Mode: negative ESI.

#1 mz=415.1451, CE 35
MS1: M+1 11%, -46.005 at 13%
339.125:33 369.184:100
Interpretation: Ion formula probably C15H27O13-. Much of the strong signal is not assigned to this ion. Eluted at 1348 s.

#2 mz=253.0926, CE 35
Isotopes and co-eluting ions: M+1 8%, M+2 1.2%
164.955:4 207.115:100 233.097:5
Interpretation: Ion formula probably C9H17O8-. Much of the strong signal is not assigned to this ion. Eluted at 1353 s.

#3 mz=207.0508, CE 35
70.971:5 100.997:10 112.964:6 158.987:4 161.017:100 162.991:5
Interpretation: Ion formula probably C7H11O7-. This ion alone may not settle the call. Much of the strong signal is not assigned to this ion. The spectrum may be mixed. Eluted at 1358 s.

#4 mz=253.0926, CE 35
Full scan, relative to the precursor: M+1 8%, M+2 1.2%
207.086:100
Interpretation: Ion formula probably C9H17O8-. Eluted at 1389 s.

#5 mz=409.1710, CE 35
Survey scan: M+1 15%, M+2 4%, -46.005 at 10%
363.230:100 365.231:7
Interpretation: Ion formula probably C17H29O11-. A better scan would help confirm this. Much of the strong signal is not assigned to this ion. Eluted at 1467 s.

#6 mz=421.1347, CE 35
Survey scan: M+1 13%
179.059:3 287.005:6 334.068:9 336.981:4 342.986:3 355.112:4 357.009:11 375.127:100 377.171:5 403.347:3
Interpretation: Composition C17H25O12-; not identified further. Eluted at 1480 s.

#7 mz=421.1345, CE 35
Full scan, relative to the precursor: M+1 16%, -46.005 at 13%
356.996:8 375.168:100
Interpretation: Composition C17H25O12-; not identified further. A better scan would help confirm this. Much of the strong signal is not assigned to this ion. Eluted at 1566 s.

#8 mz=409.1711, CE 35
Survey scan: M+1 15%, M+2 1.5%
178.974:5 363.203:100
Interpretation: Composition C17H29O11-; not identified further. A better scan would help confirm this. Much of the strong signal is not assigned to this ion. Eluted at 1573 s.

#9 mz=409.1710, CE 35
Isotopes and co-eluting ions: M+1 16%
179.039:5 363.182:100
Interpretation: Composition C17H29O11-; not identified further. A better scan would help confirm this. Much of the strong signal is not assigned to this ion. Eluted at 1575 s.

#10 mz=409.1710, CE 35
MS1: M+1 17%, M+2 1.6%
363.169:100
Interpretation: Ion formula probably C17H29O11-. A better scan would help confirm this. Eluted at 1607 s.

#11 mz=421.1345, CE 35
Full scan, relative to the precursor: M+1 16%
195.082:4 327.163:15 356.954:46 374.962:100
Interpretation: Ion formula probably C17H25O12-. This ion alone may not settle the call. Much of the strong signal is not assigned to this ion. Eluted at 1608 s.

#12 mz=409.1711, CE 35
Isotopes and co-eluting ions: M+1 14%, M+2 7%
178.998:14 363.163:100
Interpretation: Composition C17H29O11-; not identified further. A better scan would help confirm this. Eluted at 1672 s.

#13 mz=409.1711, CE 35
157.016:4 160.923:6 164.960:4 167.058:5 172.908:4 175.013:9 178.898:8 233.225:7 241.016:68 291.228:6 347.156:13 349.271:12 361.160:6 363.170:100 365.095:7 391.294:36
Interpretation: Ion formula probably C17H29O11-. Much of the strong signal is not assigned to this ion. The spectrum may be mixed. Eluted at 1707 s.

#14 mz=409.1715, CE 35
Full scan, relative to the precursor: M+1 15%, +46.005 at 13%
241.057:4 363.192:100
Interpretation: Composition C17H29O11-; not identified further. A better scan would help confirm this. Much of the strong signal is not assigned to this ion. Eluted at 1749 s.

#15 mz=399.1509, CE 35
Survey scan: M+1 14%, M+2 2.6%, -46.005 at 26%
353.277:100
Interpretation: Ion formula probably C15H27O12-. This ion alone may not settle the call. Much of the strong signal is not assigned to this ion. Eluted at 1762 s.

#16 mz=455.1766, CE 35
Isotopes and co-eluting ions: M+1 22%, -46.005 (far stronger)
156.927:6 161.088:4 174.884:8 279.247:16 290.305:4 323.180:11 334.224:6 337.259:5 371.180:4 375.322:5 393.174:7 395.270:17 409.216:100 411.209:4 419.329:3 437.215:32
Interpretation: Ion formula probably C18H31O13-. This ion alone may not settle the call. Much of the strong signal is not assigned to this ion. Eluted at 1762 s.

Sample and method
Listed for the study as a whole: Petroselinum crispum, blank sample
MS platform: LTQ-FT (Thermo Fisher Scientific)
This injection: tissue: shoot; treatment: cultivation shelf grown; organism: Petroselinum crispum
Title: LC-MS analysis of parsley
